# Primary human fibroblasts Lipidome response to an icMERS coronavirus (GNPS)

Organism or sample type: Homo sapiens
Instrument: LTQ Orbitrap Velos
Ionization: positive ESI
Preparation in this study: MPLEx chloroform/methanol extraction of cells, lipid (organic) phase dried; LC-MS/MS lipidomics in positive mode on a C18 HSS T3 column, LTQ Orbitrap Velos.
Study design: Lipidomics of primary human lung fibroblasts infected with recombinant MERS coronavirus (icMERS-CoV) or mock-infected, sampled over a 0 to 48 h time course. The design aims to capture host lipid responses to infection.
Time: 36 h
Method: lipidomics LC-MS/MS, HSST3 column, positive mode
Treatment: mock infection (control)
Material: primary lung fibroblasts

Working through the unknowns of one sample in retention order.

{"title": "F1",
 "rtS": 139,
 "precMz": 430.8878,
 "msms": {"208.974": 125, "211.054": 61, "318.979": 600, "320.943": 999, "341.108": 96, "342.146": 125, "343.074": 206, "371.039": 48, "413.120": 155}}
Likely inorganic or metal-containing ion. A better scan would help confirm this.

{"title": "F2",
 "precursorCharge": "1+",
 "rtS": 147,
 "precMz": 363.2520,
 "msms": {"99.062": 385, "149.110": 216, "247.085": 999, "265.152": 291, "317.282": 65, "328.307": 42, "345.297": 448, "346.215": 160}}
Best ion formula, uncertain: C22H35O4+. A better scan would help confirm this. Much of the strong signal is not assigned to this ion.

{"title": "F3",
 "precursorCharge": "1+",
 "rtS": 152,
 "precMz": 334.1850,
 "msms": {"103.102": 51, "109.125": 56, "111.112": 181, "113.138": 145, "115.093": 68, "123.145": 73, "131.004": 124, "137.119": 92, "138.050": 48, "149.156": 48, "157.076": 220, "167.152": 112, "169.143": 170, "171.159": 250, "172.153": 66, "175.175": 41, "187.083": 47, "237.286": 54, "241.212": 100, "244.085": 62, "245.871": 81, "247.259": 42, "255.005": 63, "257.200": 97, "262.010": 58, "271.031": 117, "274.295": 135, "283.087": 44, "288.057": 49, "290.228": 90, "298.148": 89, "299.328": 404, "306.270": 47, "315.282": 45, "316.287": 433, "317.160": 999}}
Mass differences fit NH3 to 317.160. Low-mass fragments fit 171.159 C8H19N4+, 157.076 C10H9N2+. No confident formula. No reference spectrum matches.
